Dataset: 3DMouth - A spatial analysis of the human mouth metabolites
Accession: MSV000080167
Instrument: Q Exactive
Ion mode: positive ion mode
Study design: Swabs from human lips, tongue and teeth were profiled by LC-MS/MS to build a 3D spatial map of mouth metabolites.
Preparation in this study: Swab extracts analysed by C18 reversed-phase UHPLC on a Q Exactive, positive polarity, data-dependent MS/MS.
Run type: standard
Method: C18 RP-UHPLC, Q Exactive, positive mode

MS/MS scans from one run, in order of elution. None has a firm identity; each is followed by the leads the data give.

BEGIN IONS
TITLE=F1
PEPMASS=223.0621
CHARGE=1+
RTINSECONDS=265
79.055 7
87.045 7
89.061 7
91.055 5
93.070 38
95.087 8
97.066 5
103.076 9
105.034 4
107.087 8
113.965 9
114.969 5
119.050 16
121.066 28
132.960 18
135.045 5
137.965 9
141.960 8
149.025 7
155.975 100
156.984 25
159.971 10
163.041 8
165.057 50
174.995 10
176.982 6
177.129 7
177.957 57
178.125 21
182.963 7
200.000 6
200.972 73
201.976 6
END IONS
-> Fragments with one fitting formula: 95.087 C7H11+, 93.070 C7H9+, 87.045 C4H7O2+, 79.055 C6H7+. No formula scored well. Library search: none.

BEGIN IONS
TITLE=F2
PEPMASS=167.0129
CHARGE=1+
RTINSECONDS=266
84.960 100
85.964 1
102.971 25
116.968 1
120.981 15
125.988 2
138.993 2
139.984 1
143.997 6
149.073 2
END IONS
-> Likely inorganic or metal-containing ion. Confidence 0.80.

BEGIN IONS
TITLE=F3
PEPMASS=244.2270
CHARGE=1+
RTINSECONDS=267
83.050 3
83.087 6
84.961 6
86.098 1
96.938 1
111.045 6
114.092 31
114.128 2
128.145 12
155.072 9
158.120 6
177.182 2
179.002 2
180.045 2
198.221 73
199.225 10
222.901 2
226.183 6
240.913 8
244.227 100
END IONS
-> Ion formula probably C14H30NO2+. This ion alone may not settle the call. Confidence 0.69.
Annotated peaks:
  83.087: C6H11+
  114.092: C6H12NO+
  198.221: C13H28N+ loss of CH2O2
  244.227: precursor

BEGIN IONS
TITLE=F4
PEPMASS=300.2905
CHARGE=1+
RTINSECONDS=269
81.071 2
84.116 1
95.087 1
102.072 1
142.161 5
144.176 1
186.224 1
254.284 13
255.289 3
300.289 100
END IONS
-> Tentatively 2-(octylamino)decanoic acid, CCCCCCCCNC(CCCCCCCC)C(=O)O (C18H37NO2, [M+H]+). Confidence 0.59.
Possible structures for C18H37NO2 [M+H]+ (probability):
  2-(octylamino)decanoic acid, CCCCCCCCNC(CCCCCCCC)C(=O)O: 0.59
  CCCCCCCCCCCCNC(C(=O)O)C(C)CC: 0.20
  something else: 0.21
Annotated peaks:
  81.071: C6H9+
  95.087: C7H11+
  144.176: C9H22N+
  254.284: C17H36N+ loss of CH2O2
  300.289: precursor

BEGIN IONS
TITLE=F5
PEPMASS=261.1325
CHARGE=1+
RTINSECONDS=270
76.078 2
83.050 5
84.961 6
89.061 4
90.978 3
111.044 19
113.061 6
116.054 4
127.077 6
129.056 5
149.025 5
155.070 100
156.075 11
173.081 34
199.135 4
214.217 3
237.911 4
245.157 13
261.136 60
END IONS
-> Likely magnesium adduct ion: MgC12H19N3O2+. Confidence 0.65.

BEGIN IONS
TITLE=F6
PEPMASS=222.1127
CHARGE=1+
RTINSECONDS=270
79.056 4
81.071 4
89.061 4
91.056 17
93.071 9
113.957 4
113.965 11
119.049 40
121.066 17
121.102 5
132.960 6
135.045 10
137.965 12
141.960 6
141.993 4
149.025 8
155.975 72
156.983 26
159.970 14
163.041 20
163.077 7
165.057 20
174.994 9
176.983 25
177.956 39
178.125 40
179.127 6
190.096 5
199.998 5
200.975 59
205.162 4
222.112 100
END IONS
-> Composition C12H16NO3+; not identified further. Some main peaks are unassigned, so the spectrum may be mixed.

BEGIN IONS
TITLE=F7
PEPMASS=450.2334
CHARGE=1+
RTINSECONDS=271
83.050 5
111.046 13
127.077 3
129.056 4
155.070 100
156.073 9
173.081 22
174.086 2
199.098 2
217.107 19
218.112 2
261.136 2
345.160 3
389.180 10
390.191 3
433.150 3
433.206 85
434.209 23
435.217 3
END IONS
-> Likely 1,4,7,14,17,20-hexaoxacyclohexacosane-8,13,21,26-tetrone, O=C1CCCCC(=O)OCCOCCOC(=O)CCCCC(=O)OCCOCCO1 (C20H32O10, [M+NH4]+). Likely class: Carboxylic acids and derivatives. Confidence 0.74.
Possible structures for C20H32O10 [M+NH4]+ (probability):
  1,4,7,14,17,20-hexaoxacyclohexacosane-8,13,21,26-tetrone, O=C1CCCCC(=O)OCCOCCOC(=O)CCCCC(=O)OCCOCCO1: 0.74
  something else: 0.26
Annotated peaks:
  83.050: C5H7O+
  111.046: C6H7O2+
  129.056: C6H9O3+
  155.070: C8H11O3+
  173.081: C8H13O4+
  217.107: C10H17O5+
  389.180: C18H29O9+ loss of C2H7NO
  433.206: C20H33O10+ loss of NH3

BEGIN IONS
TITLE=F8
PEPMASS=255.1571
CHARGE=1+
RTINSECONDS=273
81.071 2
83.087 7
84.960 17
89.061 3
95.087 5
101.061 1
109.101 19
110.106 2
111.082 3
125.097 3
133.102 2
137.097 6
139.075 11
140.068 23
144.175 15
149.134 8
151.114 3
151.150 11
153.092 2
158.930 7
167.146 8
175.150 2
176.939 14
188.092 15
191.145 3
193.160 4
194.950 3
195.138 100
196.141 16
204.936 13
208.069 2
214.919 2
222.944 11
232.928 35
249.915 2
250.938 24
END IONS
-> Ion formula probably C14H23O4+. Some main peaks are unassigned, so the spectrum may be mixed.
